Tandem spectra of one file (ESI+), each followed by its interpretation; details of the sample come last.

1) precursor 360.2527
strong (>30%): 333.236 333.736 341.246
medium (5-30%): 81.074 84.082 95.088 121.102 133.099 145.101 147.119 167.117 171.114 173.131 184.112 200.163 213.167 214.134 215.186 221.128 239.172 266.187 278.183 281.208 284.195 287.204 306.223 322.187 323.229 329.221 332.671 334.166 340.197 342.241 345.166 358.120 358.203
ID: Ion formula probably C22H34NO3+. Some main peaks are unassigned, so the spectrum may be mixed. RT = 3.9 min

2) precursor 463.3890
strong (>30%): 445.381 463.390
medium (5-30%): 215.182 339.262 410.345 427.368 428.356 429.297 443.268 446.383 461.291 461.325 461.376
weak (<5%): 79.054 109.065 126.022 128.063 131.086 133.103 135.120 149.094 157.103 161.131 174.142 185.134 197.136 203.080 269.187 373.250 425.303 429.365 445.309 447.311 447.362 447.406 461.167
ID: C28H51N2O3+; most likely C28H50N2O3 as [M+H]+. No structure assigned. RT = 4.3 min.
Peak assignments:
- 79.054: C6H7+
- 131.086: C10H11+
- 269.187: C14H25N2O3+
- 427.368: C28H47N2O+ loss of 2 H2O
- 445.381: C28H49N2O2+ loss of H2O
- 463.390: precursor

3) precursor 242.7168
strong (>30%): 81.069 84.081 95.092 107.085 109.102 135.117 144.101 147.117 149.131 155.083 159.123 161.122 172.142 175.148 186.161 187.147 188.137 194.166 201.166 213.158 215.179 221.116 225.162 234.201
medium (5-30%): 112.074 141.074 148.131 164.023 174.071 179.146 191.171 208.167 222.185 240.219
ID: No formula scored well. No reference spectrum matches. RT = 4.2 min

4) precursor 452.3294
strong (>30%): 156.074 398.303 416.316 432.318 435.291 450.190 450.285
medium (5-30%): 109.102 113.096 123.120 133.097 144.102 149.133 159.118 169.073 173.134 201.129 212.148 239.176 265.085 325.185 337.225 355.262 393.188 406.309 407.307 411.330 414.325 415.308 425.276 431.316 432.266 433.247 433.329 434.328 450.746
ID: Fragments with one fitting formula: 133.097 C5H13N2O2+, 109.102 C8H13+. No formula scored well. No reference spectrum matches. RT = 4.1 min

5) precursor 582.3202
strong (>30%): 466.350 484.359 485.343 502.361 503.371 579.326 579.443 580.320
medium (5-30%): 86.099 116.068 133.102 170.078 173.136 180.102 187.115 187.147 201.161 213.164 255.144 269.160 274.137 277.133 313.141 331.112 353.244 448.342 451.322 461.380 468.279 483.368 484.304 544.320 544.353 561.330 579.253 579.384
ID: Ion formula probably C29H48N3O7S+. This scan alone may not settle the call. RT = 3.8 min

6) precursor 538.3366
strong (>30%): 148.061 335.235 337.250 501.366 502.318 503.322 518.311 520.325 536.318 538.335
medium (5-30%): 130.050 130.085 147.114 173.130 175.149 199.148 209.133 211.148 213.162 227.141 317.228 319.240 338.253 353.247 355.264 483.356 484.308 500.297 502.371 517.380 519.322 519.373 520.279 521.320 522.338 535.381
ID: Ion formula C29H48NO8+; adduct and structure open. RT = 4.1 min

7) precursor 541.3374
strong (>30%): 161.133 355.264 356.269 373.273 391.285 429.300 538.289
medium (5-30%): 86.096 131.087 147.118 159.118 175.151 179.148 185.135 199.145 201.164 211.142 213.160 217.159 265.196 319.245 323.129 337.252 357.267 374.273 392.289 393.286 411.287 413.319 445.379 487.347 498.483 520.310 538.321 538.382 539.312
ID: Fragments with one fitting formula: 161.133 C12H17+, 159.118 C12H15+. No formula scored well. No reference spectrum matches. RT = 4.4 min

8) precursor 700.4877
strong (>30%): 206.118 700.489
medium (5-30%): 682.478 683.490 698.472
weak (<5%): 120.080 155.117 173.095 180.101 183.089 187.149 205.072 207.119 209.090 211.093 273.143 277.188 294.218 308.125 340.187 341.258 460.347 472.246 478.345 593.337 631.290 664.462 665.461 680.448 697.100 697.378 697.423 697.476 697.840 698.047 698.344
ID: Mass differences fit H2O to 682.478. Fragments with one fitting formula: 120.080 C8H10N+. No formula scored well. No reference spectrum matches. RT = 3.8 min

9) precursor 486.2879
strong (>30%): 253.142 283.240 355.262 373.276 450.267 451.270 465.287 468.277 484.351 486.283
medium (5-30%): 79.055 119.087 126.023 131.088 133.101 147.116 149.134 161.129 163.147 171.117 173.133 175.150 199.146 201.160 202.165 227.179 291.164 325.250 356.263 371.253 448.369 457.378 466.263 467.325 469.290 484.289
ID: Tentatively CC(CC(=O)NCCS(=O)(=O)O)C1CCC2C3C(O)CC4CC(O)CCC4(C)C3CCC12C or a related isomer (C25H43NO6S, [M+H]+). RT = 4.4 min

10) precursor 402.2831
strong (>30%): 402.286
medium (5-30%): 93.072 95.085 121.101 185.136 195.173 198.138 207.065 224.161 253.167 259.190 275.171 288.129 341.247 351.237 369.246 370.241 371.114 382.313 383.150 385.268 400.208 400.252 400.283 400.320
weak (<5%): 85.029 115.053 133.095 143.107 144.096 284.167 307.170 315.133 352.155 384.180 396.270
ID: Fragments with one fitting formula: 143.107 C8H15O2+, 121.101 C9H13+, 85.029 C4H5O2+. No formula scored well. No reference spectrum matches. RT = 4.5 min

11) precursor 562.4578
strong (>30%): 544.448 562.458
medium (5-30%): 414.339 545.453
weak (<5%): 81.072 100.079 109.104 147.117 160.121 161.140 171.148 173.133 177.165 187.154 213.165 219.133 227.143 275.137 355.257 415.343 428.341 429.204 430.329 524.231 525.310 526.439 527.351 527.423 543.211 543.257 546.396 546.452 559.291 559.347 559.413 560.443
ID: C33H60N3O4+; most likely C33H59N3O4 as [M+H]+. No structure assigned. RT = 4.3 min.
Peak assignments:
- 147.117: C11H15+
- 173.133: C13H17+
- 414.339: C27H44NO2+
- 415.343: C27H45NO2+•
- 526.439: C33H56N3O2+ loss of 2 H2O
- 527.423: C33H55N2O3+ loss of H2O + NH3
- 544.448: C33H58N3O3+ loss of H2O
- 562.458: precursor

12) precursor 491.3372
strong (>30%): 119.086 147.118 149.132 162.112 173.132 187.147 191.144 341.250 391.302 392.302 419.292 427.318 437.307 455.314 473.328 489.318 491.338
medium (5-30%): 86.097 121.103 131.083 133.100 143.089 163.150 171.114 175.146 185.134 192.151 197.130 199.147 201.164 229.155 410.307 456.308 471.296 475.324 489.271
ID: Mass differences fit H2O to 473.328, 3 H2O to 437.307. Fragments with one fitting formula: 173.132 C13H17+, 147.118 C11H15+, 119.086 C9H11+, 86.097 C5H12N+. No formula scored well. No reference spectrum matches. RT = 3.9 min

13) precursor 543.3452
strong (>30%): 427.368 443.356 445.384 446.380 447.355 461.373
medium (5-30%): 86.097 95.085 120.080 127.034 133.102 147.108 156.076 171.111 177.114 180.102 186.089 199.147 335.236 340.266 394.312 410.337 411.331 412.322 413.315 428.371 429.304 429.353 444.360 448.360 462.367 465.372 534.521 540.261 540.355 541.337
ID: Mass differences fit C8H13NO5 to 340.266. Fragments with one fitting formula: 133.102 C10H13+, 120.080 C8H10N+, 95.085 C7H11+. No formula scored well. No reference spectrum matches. RT = 3.8 min

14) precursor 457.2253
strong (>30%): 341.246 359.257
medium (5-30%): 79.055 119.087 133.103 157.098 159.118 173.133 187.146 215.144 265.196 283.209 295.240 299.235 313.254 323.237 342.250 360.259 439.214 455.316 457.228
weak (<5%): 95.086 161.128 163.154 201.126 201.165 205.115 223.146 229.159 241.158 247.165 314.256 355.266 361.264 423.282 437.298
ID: C23H37O7S+; most likely C23H36O7S as [M+H]+. No structure assigned. Some main peaks are unassigned, so the spectrum may be mixed. RT = 4.3 min

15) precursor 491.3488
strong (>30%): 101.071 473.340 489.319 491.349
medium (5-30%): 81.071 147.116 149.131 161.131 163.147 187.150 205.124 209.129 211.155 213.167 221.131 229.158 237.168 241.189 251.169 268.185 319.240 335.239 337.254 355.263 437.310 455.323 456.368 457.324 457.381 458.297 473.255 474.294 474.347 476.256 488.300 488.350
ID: Ion formula probably C28H47N2O5+. RT = 4.1 min.
Peak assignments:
- 101.071: C4H9N2O+
- 147.116: C11H15+
- 209.129: C11H17N2O2+
- 229.158: C16H21O+
- 355.263: C24H35O2+
- 473.340: C28H45N2O4+ loss of H2O
- 474.347: C28H46N2O4+•
- 491.349: precursor

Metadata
Source: Mus musculus
Mass spectrometer: maXis
Preparation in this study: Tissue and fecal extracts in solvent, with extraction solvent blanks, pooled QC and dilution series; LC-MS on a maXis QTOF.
Treatment: Streptococcus with saline
Material: cecum
Dataset: CalTech murine model autism study
